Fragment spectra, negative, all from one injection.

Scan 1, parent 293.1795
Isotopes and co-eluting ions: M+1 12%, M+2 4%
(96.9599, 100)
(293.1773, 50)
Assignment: Likely formula C14H30O4S ([M-H]-, ion C14H29O4S-). RT 22 s.
Chance of each structure for C14H30O4S [M-H]-: Myristyl sulfate, CCCCCCCCCCCCCCOS(=O)(=O)O: 30% | sodium-tetradecyl-sulfate, CCCCC(CC)CCC(CC(C)C)OS(=O)(=O)O: 14% | not listed: 56%
Annotated peaks: 293.1773: C14H29O4S- (precursor) | 96.9599: HO4S-

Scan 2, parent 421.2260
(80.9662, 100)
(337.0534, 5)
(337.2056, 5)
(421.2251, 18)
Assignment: Tentatively Docusate, CCCCC(CC)COC(=O)CC(C(=O)OCC(CC)CCCC)S(=O)(=O)O or a related isomer (C20H38O7S, [M-H]-). RT 21 s.
Chance of each structure for C20H38O7S [M-H]-: Docusate, CCCCC(CC)COC(=O)CC(C(=O)OCC(CC)CCCC)S(=O)(=O)O: 39% | 1,4-dioctoxy-1,4-dioxobutane-2-sulfonic acid, CCCCCCCCOC(=O)CC(C(=O)OCCCCCCCC)S(=O)(=O)O: 6% | not listed: 55%
Annotated peaks: 421.2251: C20H37O7S- (precursor) | 337.2056: C16H33O5S- (loss of C4H4O2) | 80.9662: HO3S-

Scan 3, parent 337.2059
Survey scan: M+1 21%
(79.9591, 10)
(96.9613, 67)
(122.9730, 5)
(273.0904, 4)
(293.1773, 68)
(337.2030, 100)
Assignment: Likely 2-tetradecoxyethyl hydrogen sulfate, CCCCCCCCCCCCCCOCCOS(=O)(=O)O or a close isomer (C16H34O5S, [M-H]-). Class: Organic sulfuric acids and derivatives. This scan alone may not settle the call. RT 22 s.
Chance of each structure for C16H34O5S [M-H]-: 2-tetradecoxyethyl hydrogen sulfate, CCCCCCCCCCCCCCOCCOS(=O)(=O)O: 75% | not listed: 25%
Annotated peaks: 337.2030: C16H33O5S- (precursor) | 293.1773: C14H29O4S- (loss of C2H4O) | 96.9613: HO4S-

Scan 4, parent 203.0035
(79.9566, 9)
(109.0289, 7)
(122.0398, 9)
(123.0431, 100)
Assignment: Ion formula C7H7O5S-; adduct and structure open. This scan alone may not settle the call. Much of the strong signal is not assigned to this ion. RT 20 s.

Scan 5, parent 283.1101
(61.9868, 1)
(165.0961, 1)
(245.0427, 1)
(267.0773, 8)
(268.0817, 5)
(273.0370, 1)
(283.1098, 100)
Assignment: Tentative composition C16H15N2O3-. This scan alone may not settle the call. RT 19 s.
Annotated peaks: 283.1098: C16H15N2O3- (precursor) | 267.0773: C15H11N2O3- (loss of CH4)

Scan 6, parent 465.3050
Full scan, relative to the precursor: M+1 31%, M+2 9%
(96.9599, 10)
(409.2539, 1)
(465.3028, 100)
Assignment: Likely formula C27H46O4S ([M-H]-, ion C27H45O4S-). Class: Steroids and steroid derivatives. This scan alone may not settle the call. RT 22 s.
Chance of each structure for C27H46O4S [M-H]-: cholesterol sulfate, CC(C)CCCC(C)C1CCC2C3CC=C4CC(OS(=O)(=O)O)CCC4(C)C3CCC12C: 37% | CC(C)CCCC(C)C1CCC2C3CC=C4C(OS(=O)(=O)O)CCCC4(C)C3CCC12C: 10% | CC(CCC(C)(C)C)C1CCC2C3CC=C4CC(OS(=O)(=O)O)CCC4(C)C3CCC12C: 9% | CC(C)CCCC(C)C1CCC2C3CC=C4CCCC(OS(=O)(=O)O)C4(C)C3CCC12C: 9% | CC(C)CCCC(C)C1CC2C3CC=C4CC(OS(=O)(=O)O)CCC4(C)C3CCC2(C)C1: 7% | not listed: 28%
Annotated peaks: 465.3028: C27H45O4S- (precursor) | 96.9599: HO4S-

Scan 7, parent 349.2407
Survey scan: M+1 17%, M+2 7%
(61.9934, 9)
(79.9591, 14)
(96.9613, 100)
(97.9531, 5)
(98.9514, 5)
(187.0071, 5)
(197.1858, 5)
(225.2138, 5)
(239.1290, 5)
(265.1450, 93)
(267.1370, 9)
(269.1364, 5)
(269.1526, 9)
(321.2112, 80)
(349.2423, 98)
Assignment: Neutral losses: C2H4 to 321.2112. Formula candidates: C18H37O4S-, score 0.64. If right, neutral C18H38O4S, [M-H]-. If C18H37O4S-: peaks explained: 321.2112 C16H33O4S-, 265.1450 C12H25O4S-, 96.9613 HO4S-. RT 21 s.

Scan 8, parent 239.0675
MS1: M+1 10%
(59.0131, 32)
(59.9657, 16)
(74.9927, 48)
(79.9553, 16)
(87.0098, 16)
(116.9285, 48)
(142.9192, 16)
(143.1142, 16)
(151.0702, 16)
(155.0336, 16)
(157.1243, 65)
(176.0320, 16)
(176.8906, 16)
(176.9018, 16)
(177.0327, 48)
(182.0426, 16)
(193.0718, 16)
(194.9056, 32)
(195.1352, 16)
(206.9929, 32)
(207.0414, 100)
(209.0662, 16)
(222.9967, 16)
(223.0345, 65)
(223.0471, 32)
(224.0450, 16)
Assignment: Neutral losses: CH4O to 207.0414. Low-mass fragments fit 87.0098 C3H3O3-, 59.0131 C2H3O2-. RT 20 s.

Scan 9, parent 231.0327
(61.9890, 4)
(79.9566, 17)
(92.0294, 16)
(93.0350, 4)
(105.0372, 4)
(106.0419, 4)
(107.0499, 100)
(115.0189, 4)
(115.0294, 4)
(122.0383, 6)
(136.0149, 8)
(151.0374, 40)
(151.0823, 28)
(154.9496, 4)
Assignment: Tentative composition C9H11O5S-. This scan alone may not settle the call. The spectrum may be mixed. RT 20 s.
Annotated peaks: 107.0499: C7H7O-

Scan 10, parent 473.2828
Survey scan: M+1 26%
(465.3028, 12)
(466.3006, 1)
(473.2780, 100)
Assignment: Tentative composition C28H42O4P-. This scan alone may not settle the call. RT 22 s.

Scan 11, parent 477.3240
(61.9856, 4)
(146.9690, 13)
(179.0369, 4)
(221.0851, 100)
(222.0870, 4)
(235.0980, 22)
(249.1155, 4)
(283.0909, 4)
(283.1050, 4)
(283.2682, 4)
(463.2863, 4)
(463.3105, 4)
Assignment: Tentative composition C28H45O6-. This scan alone may not settle the call. Much of the strong signal is not assigned to this ion. RT 19 s.

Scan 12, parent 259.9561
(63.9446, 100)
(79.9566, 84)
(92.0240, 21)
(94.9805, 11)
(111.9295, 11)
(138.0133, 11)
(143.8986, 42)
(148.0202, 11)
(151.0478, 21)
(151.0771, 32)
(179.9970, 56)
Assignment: Reads as inorganic or metal-containing ion. RT 20 s.

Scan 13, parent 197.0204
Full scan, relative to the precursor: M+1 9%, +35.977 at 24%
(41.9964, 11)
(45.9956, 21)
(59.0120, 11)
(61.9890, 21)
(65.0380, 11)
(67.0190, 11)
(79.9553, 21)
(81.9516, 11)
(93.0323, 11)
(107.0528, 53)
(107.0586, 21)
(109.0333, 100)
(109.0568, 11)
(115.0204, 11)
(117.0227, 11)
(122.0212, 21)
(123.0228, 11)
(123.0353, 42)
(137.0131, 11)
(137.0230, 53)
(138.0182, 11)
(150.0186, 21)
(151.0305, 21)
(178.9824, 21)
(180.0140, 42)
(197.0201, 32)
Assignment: Ion formula C7H5N2O5-; adduct and structure open. Much of the strong signal is not assigned to this ion. RT 22 s.

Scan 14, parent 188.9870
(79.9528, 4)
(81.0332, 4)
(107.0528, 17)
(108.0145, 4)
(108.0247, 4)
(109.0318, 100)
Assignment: Ion formula C6H5O5S-; adduct and structure open. This scan alone may not settle the call. Much of the strong signal is not assigned to this ion. RT 20 s.

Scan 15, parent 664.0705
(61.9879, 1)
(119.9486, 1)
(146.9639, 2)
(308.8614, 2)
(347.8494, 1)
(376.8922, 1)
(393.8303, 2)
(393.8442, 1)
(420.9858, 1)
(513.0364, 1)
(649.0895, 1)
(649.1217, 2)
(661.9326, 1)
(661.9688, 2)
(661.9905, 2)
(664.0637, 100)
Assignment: Reads as inorganic or metal-containing ion. RT 18 s.

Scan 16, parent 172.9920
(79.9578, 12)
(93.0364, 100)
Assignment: Ion formula C6H5O4S-; adduct and structure open. This scan alone may not settle the call. Much of the strong signal is not assigned to this ion. RT 22 s.

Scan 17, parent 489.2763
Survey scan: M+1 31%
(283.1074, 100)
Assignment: Likely formula C28H43O5P ([M-H]-, ion C28H42O5P-). RT 19 s.
Annotated peaks: 283.1074: C14H20O4P-

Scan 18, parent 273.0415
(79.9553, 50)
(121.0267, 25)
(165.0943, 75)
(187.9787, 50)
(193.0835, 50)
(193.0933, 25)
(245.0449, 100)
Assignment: Neutral losses: CO to 245.0449, SO3 to 193.0835. RT 19 s.

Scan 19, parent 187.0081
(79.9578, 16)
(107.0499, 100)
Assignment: [M-H]- of C7H8O4S, probably p-Cresol sulfate, Cc1ccc(OS(=O)(=O)O)cc1. Class: Organic sulfuric acids and derivatives. RT 20 s.
Chance of each structure for C7H8O4S [M-H]-: p-Cresol sulfate, Cc1ccc(OS(=O)(=O)O)cc1: 73% | o-cresol sulfate, Cc1ccccc1OS(=O)(=O)O: 5% | not listed: 22%
Annotated peaks: 107.0499: C7H7O- (piece *Oc1ccc(C)cc1)

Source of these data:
Sample origin: Homo sapiens
Mass spectrometer: ABI Sciex 6600 TripleTOF
This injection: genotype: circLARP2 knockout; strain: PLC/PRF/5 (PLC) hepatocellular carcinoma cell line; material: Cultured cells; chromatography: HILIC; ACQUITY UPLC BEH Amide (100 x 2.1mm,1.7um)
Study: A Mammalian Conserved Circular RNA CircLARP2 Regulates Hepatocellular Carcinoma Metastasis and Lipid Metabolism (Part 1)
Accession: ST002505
